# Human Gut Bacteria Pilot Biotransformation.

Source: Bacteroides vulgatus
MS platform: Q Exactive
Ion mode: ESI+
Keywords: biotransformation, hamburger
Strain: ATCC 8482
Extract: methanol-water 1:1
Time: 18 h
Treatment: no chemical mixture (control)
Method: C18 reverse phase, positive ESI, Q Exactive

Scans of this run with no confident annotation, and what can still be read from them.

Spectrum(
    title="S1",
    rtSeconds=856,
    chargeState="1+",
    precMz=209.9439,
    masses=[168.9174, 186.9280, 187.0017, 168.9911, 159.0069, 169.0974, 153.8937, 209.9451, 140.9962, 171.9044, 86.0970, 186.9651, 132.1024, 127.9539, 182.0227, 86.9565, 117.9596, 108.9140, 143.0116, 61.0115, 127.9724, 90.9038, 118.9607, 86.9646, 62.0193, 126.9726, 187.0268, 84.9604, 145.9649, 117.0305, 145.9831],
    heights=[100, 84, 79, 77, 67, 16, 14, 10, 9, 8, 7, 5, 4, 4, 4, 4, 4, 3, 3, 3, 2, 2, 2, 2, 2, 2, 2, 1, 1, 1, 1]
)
Likely inorganic or metal-containing ion. This scan alone may not settle the call. (p = 0.78)

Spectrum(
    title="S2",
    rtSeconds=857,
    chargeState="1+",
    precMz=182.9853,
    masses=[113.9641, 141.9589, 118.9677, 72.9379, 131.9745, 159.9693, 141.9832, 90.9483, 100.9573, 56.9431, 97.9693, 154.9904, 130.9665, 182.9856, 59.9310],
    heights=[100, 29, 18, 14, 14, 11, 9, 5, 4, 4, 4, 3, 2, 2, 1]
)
Likely inorganic or metal-containing ion. (p = 0.80)

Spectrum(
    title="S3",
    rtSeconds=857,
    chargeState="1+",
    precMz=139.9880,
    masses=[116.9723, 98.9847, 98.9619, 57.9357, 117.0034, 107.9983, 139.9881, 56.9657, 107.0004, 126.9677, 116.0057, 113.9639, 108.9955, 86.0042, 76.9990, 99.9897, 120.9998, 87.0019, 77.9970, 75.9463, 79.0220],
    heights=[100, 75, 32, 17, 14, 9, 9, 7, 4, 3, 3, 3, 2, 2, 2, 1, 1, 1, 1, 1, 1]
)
Likely inorganic or metal-containing ion. (p = 0.80)

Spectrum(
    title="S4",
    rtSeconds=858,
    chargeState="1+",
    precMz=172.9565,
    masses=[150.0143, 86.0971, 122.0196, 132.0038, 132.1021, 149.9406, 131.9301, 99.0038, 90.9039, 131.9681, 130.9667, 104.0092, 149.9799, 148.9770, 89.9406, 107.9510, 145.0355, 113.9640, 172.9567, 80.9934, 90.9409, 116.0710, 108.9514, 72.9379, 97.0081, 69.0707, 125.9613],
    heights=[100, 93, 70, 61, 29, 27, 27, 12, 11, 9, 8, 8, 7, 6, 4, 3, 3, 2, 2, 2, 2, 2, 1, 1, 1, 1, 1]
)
Likely inorganic or metal-containing ion. This scan alone may not settle the call. (p = 0.78)

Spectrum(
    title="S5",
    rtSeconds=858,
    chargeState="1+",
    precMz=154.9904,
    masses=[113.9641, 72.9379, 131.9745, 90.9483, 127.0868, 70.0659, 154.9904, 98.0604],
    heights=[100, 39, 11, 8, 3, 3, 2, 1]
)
Likely inorganic or metal-containing ion. (p = 0.80)

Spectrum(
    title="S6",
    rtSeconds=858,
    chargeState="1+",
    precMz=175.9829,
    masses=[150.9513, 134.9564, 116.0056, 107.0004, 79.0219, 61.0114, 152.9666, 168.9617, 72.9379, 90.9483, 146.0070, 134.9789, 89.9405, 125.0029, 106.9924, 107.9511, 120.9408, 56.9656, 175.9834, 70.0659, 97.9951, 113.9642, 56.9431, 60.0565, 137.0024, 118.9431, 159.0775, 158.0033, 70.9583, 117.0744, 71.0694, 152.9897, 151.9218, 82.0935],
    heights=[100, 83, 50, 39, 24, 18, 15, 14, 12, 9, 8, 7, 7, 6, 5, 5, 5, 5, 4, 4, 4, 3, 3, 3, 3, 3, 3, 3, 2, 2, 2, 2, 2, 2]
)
Likely inorganic or metal-containing ion. This scan alone may not settle the call. (p = 0.78)

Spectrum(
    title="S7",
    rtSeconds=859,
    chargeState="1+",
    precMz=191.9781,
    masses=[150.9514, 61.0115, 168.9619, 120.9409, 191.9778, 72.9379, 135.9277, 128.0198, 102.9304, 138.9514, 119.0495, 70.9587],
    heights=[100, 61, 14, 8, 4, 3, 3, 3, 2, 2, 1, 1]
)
Likely inorganic or metal-containing ion. (p = 0.80)

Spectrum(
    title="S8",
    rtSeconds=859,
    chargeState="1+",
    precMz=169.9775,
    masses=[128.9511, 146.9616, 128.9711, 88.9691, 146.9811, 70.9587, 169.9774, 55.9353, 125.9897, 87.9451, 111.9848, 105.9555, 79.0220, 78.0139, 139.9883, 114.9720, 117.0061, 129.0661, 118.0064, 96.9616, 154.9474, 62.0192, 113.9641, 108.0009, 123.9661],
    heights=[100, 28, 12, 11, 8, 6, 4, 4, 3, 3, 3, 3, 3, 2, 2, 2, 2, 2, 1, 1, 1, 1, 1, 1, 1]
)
Likely inorganic or metal-containing ion. (p = 0.80)
